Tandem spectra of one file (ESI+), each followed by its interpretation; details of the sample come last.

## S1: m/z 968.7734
968.7728(100.0%) <C63H102NO6+ precursor>
951.7672(1.3%)
951.7303(1.3%)
942.8660(1.5%)
942.7537(25.0%) <C61H100NO6+ (C2H2 lost)>
942.6288(1.2%)
942.5558(1.5%)
792.7131(10.1%) <C49H94NO6+>
792.5557(9.2%)
699.6915(1.1%)
699.4990(11.3%) <C46H67O5+>
695.5031(2.4%) <C47H67O4+>
669.4955(1.3%)
651.5356(8.4%) <C43H71O4+>
623.5044(26.3%) <C41H67O4+>
601.5117(1.6%)
597.4894(2.3%) <C39H65O4+>
579.5297(1.7%)
547.4707(1.2%) <C35H63O4+>
521.4529(3.1%)
313.2713(1.6%)
311.2389(1.3%) <C22H31O+>
Annotation: Best ion formula, uncertain: C63H102NO6+. Class: Glycerolipids. Estimated probability 0.79. RT = 9.9 min

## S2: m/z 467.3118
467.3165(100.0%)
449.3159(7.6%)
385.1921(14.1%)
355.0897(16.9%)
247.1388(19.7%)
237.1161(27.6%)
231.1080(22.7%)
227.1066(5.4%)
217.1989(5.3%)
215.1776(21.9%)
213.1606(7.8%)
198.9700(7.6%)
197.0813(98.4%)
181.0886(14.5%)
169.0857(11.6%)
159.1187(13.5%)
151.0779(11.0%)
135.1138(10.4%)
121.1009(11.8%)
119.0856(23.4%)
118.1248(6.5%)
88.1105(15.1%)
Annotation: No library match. No formula scored well. Low-mass fragments fit 121.1009 C9H13+, 119.0856 C9H11+. RT = 9.9 min

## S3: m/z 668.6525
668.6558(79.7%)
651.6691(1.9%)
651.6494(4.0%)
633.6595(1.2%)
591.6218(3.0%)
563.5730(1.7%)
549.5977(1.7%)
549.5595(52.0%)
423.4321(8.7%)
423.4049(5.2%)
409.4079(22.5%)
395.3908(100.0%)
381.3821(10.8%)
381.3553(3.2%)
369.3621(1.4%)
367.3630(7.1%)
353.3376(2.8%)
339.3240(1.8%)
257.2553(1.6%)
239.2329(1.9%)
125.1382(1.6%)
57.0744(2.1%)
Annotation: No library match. Tentative formulas, best first: C42H86NO4+ (38% of fragment height). RT = 10.1 min

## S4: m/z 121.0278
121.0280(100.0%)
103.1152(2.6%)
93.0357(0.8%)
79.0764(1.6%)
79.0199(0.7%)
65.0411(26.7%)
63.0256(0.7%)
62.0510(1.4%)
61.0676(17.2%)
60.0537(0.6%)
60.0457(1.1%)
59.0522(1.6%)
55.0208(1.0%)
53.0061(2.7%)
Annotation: Best ion formula, uncertain: C7H5O2+. This spectrum alone may not be enough to confirm it. RT = 10.2 min

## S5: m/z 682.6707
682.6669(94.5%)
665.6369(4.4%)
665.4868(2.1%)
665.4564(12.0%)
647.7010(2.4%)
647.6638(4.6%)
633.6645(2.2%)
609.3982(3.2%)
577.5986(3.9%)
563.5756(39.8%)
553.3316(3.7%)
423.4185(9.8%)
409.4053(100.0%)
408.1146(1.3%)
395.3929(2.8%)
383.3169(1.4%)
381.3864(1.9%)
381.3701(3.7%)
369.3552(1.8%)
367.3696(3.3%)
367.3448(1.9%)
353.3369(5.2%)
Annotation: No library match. Tentative formulas, best first: C43H88NO4+ (45% of fragment height). Assuming C43H88NO4+: main product ions: 563.5756 C38H75O2+, 423.4185 C28H55O2+, 409.4053 C27H53O2+. RT = 10.2 min

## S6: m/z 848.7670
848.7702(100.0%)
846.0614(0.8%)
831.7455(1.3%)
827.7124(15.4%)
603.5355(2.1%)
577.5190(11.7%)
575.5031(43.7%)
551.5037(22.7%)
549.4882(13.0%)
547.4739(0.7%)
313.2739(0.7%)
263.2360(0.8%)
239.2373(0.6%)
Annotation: Best ion formula, uncertain: C53H100NO6+. What was isolated is the M+2 isotope of that ion. Estimated probability 0.50. RT = 10.3 min

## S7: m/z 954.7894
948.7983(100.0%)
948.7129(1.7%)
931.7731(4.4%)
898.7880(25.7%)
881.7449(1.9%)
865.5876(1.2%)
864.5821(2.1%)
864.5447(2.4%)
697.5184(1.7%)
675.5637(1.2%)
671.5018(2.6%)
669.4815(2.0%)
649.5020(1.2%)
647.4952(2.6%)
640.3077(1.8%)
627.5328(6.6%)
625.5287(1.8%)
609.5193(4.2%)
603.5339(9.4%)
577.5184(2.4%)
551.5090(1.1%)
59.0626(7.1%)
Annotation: Best ion formula, uncertain: C63H104NO5+. Another ion of the same compound would help confirm this. RT = 10.3 min

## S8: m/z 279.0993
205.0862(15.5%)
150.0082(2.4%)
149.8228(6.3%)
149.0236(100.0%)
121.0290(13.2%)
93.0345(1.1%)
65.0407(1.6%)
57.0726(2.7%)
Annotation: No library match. Tentative formulas, best first: C16H16NaO3+ (79% of fragment height). RT = 10.6 min

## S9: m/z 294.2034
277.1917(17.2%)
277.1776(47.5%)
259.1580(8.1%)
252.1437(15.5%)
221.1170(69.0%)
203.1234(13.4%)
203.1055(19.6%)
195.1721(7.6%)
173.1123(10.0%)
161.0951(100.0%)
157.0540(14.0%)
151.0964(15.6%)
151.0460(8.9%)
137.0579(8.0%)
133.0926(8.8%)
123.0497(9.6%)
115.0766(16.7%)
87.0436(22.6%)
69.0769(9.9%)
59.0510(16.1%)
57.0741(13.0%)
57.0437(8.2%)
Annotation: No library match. No formula scored well. Losses from the precursor: NH3 to 277.1776. Low-mass fragments fit 87.0436 C4H7O2+. RT = 10.8 min

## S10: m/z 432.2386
432.2392(9.6%) <C24H34NO6+ precursor>
415.2109(55.8%) <C24H31O6+ (NH3 lost)>
371.3604(100.0%)
371.2114(1.3%)
371.1615(1.4%)
281.1401(6.0%) <C15H21O5+>
275.2657(1.0%)
261.2527(1.1%)
259.2402(1.1%)
245.2150(1.1%)
176.1543(1.0%)
163.1412(1.4%)
162.1366(2.6%)
161.1337(1.5%)
154.1208(2.8%)
148.1209(1.8%)
147.1171(1.5%)
147.0667(1.5%)
135.0804(16.8%) <C9H11O+>
129.0541(1.3%)
119.0864(31.2%) <C9H11+>
88.1126(1.0%)
Annotation: Best ion formula, uncertain: C24H34NO6+. This spectrum alone may not be enough to confirm it. Estimated probability 0.64. RT = 11.0 min

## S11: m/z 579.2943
579.2917(14.7%) <C32H44NaO8+ precursor>
301.1420(100.0%) <C16H22NaO4+>
Annotation: The ion is C32H44NaO8+. A better scan would help confirm this. Estimated probability 0.95. RT = 11.2 min

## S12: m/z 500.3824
500.3786(100.0%) <C24H54NO9+ precursor>
483.4521(0.7%)
483.4316(1.0%)
483.3521(42.3%) <C24H51O9+ (NH3 lost)>
483.2813(0.6%)
465.3685(0.7%)
465.2943(2.0%)
415.2791(1.6%)
414.2681(0.9%)
399.3289(0.7%)
357.1482(2.3%)
309.2336(1.0%)
301.1366(0.8%)
291.2153(2.9%)
251.1866(0.8%)
233.1751(6.5%) <C12H25O4+>
228.9994(1.0%)
175.1338(9.4%) <C9H19O3+>
117.0926(1.5%)
102.1292(0.8%)
86.0721(0.6%)
59.0521(3.3%)
Annotation: Tentatively PPG (8), CC(O)COC(C)COC(C)COC(C)COC(C)COC(C)COC(C)COC(C)CO or a related isomer (C24H50O9, [M+NH4]+). Class: Organooxygen compounds. Estimated probability 0.66. RT = 12.1 min.
Candidates for C24H50O9 [M+NH4]+, with the chance of each: PPG (8), CC(O)COC(C)COC(C)COC(C)COC(C)COC(C)COC(C)COC(C)CO 10%; CC(O)COC(C)COC(C)COC(C)COCC(C)OCC(C)OCC(C)OCC(C)O 7%; OCCCOCCCOCCCOCCCOCCCOCCCOCCCOCCCO 6%; not listed 77%

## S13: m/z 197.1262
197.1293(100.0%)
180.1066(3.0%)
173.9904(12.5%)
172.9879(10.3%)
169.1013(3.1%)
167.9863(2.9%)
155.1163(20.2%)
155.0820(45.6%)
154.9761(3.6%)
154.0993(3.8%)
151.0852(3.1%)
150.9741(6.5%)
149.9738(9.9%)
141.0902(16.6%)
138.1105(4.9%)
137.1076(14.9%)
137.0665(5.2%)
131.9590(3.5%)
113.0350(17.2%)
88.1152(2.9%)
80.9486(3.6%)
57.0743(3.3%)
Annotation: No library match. No formula scored well. Losses from the precursor: C2H2O to 155.1163. RT = 12.4 min

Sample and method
Sample origin: Mus musculus
Sample metadata: material: retinal tissue; sex: male; method: QTOF positive mode; time: 1 year old
Study: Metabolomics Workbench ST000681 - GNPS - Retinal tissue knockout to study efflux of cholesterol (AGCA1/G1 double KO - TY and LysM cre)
